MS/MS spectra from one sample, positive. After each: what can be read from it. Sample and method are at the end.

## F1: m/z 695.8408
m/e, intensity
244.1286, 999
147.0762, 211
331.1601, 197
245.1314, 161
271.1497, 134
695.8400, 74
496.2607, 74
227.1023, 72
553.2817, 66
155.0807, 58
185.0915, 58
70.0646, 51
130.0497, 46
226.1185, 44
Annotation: Small ions: 147.0762 C5H11N2O3+, 70.0646 C4H8N+. Observed at 2.4 min.

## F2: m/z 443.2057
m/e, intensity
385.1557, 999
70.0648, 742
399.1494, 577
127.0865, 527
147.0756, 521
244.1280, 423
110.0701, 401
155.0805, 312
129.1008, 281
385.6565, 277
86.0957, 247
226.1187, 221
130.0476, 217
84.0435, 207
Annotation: Small ions: 147.0756 C5H11N2O3+, 86.0957 C5H12N+, 70.0648 C4H8N+. Commonly read as 86.0957 (leucine or isoleucine immonium), 70.0648 (proline immonium), though other structures fit. Observed at 2.5 min.

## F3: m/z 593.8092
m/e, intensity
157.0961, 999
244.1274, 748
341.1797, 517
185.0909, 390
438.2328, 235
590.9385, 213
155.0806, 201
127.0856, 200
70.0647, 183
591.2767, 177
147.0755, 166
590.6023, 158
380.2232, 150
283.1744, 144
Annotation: Small ions: 147.0755 C5H11N2O3+, 70.0647 C4H8N+. Commonly read as 70.0647 (proline immonium), though other structures fit. Observed at 2.5 min.

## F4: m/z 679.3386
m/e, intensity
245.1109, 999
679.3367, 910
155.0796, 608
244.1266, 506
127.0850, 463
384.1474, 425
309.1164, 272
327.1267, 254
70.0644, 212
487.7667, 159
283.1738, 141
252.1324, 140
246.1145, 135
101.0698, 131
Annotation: Small ions: 101.0698 C4H9N2O+, 70.0644 C4H8N+. Commonly read as 70.0644 (proline immonium), though other structures fit. Observed at 2.6 min.

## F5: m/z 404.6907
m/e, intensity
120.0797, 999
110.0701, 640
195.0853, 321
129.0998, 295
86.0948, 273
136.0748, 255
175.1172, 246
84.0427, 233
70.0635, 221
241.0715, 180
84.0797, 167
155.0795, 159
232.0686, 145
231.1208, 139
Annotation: Small ions: 84.0797 C5H10N+. Commonly read as 84.0797 (lysine or pipecolate immonium), though other structures fit. Observed at 2.7 min.

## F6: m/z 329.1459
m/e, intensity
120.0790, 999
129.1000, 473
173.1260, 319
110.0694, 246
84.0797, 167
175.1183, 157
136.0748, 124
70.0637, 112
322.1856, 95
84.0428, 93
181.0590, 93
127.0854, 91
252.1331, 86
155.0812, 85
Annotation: Small ions: 84.0797 C5H10N+. Commonly read as 84.0797 (lysine or pipecolate immonium), though other structures fit. Observed at 2.7 min.

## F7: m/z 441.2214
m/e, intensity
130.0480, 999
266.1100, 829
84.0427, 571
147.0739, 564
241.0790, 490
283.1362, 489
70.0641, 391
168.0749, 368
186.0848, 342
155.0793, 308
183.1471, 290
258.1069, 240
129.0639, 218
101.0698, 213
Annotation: Small ions: 101.0698 C4H9N2O+, 70.0641 C4H8N+. Commonly read as 70.0641 (proline immonium), though other structures fit. Observed at 2.8 min.

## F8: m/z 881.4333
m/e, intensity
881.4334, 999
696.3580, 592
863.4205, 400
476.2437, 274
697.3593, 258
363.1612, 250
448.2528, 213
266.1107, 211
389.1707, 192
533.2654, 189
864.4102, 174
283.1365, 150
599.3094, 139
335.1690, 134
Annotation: Neutral losses: NH3 to 864.4102, H2O to 863.4205. Observed at 2.8 min.

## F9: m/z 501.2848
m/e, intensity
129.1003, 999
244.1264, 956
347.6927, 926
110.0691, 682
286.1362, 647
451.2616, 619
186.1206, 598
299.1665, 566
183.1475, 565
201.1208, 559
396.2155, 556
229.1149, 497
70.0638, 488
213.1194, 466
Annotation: No annotation. Observed at 2.8 min.

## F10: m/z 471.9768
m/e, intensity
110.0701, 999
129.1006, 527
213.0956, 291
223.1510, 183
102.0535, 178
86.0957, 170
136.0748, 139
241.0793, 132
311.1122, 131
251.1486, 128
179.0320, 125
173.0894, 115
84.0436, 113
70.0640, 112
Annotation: Small ions: 86.0957 C5H12N+, 70.0640 C4H8N+. Commonly read as 86.0957 (leucine or isoleucine immonium), though other structures fit. Observed at 2.8 min.

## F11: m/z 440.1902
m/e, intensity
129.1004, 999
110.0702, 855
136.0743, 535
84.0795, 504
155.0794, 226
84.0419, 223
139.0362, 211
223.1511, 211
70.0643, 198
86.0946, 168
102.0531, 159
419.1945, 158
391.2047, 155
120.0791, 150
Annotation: Small ions: 70.0643 C4H8N+. Commonly read as 70.0643 (proline immonium), though other structures fit. Observed at 2.8 min.

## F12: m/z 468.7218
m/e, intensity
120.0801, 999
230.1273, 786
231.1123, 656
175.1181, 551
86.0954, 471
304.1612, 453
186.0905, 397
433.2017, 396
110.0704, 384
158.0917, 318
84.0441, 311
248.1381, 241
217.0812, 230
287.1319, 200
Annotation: Small ions: 158.0917 C6H12N3O2+, 120.0801 C8H10N+, 86.0954 C5H12N+, 84.0441 C4H6NO+. Commonly read as 120.0801 (phenylalanine immonium), 86.0954 (leucine or isoleucine immonium), 84.0441 (glutamate or glutamine fragment), though other structures fit. Observed at 2.9 min.

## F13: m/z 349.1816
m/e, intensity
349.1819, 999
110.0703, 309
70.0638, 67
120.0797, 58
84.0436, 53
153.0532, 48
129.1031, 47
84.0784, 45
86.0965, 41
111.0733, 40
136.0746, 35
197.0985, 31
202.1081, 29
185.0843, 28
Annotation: Small ions: 129.1031 C6H13N2O+, 86.0965 C5H12N+. Observed at 2.9 min.

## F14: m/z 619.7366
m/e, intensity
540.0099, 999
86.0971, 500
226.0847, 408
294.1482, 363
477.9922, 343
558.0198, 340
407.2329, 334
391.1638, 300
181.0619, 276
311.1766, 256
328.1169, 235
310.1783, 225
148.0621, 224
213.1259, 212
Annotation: Small ions: 86.0971 C5H12N+. Commonly read as 86.0971 (leucine or isoleucine immonium), though other structures fit. Observed at 2.9 min.

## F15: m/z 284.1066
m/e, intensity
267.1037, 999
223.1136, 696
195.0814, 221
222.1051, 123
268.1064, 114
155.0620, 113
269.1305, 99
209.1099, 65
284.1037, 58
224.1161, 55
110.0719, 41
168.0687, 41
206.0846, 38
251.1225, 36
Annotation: Ranked ion formulas (unconfirmed): C12H18N3O3S+ (score 0.40, explains 78%). Observed at 2.9 min.

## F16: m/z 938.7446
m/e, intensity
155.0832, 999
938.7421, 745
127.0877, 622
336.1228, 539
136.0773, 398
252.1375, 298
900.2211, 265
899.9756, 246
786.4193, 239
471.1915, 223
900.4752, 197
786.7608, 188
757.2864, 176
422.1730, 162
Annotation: No annotation. Observed at 3.0 min.

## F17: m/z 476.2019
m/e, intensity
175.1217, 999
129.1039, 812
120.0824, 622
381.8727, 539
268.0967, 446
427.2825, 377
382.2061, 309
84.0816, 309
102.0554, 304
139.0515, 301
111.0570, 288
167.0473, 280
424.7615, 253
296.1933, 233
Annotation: Small ions: 102.0554 C4H8NO2+, 84.0816 C5H10N+. Commonly read as 84.0816 (lysine or pipecolate immonium), though other structures fit. Observed at 3.0 min.

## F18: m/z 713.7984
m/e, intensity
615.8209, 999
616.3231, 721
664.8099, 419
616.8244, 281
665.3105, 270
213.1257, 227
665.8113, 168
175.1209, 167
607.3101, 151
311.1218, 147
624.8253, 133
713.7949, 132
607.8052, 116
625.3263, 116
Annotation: Neutral losses: H3PO4 to 615.8209. Observed at 3.0 min.

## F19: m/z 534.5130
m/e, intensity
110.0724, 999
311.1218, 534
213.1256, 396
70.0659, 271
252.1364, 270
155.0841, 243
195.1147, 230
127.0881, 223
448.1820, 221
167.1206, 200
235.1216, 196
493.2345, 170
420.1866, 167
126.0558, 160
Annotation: Small ions: 126.0558 C6H8NO2+, 70.0659 C4H8N+. Commonly read as 70.0659 (proline immonium), though other structures fit. Observed at 3.0 min.

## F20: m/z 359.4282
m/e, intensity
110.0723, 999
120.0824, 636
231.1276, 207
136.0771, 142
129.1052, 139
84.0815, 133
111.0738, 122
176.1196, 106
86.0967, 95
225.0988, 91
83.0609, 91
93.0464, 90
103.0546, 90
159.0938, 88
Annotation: Small ions: 103.0546 C8H7+, 86.0967 C5H12N+, 84.0815 C5H10N+, 83.0609 C4H7N2+. Observed at 3.0 min.

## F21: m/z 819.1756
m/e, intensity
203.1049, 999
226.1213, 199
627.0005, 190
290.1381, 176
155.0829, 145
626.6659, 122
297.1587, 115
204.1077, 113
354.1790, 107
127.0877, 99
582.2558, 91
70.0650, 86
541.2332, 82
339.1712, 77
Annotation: Small ions: 127.0877 C6H11N2O+, 70.0650 C4H8N+. Observed at 3.0 min.

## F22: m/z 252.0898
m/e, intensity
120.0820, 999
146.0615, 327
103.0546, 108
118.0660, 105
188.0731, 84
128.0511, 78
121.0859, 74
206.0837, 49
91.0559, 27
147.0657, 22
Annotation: Small ions: 118.0660 C8H8N+, 103.0546 C8H7+. Observed at 3.0 min.

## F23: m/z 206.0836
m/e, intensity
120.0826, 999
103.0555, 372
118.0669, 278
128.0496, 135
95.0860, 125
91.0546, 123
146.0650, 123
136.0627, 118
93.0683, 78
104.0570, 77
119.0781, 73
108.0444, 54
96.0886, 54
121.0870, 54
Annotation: Neutral losses: C3H2O3 to 120.0826. Small ions: 95.0860 C7H11+, 91.0546 C7H7+. Observed at 3.0 min.

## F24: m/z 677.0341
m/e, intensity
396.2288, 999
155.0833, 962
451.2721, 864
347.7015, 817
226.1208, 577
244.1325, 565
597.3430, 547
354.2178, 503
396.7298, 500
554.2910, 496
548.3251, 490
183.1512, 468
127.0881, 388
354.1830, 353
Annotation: Unknown. Observed at 3.0 min.

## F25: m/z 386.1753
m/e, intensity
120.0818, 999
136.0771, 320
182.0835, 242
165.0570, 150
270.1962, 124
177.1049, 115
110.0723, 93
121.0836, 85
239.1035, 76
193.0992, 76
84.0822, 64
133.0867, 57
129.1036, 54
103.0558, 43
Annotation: Small ions: 133.0867 C6H13O3+, 120.0818 C8H10N+. Commonly read as 120.0818 (phenylalanine immonium), though other structures fit. Observed at 3.0 min.

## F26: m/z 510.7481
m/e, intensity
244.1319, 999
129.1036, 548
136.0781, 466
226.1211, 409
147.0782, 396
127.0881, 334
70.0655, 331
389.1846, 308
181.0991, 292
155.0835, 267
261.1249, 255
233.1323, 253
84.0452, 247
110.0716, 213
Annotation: Small ions: 84.0452 C4H6NO+, 70.0655 C4H8N+. Commonly read as 84.0452 (glutamate or glutamine fragment), 70.0655 (proline immonium), though other structures fit. Observed at 3.0 min.

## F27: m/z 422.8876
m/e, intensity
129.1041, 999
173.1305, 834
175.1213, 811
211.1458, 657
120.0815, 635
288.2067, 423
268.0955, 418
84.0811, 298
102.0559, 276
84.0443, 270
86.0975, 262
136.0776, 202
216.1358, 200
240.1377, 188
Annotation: Small ions: 120.0815 C8H10N+, 102.0559 C4H8NO2+, 86.0975 C5H12N+, 84.0811 C5H10N+, 84.0443 C4H6NO+. Commonly read as 120.0815 (phenylalanine immonium), 86.0975 (leucine or isoleucine immonium), 84.0811 (lysine or pipecolate immonium), though other structures fit. Observed at 3.1 min.

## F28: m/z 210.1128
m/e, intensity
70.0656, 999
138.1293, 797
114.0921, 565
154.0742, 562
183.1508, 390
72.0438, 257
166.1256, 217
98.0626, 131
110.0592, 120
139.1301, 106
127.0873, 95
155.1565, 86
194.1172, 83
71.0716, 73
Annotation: The ion is C11H16NO3+. Observed at 3.1 min.

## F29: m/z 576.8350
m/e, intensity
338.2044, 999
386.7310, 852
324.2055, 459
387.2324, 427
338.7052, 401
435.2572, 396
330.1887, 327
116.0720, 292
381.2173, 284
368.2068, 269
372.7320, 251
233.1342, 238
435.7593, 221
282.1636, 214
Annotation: Unknown. Observed at 3.1 min.

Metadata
Source: Homo sapiens
Mass spectrometer: maXis
Time: time point 8
Material: saliva
Extract: methanol
Treatment: before tooth brushing
Dataset: SEED - Saliva Metabolomics
Tags: SEED, Saliva
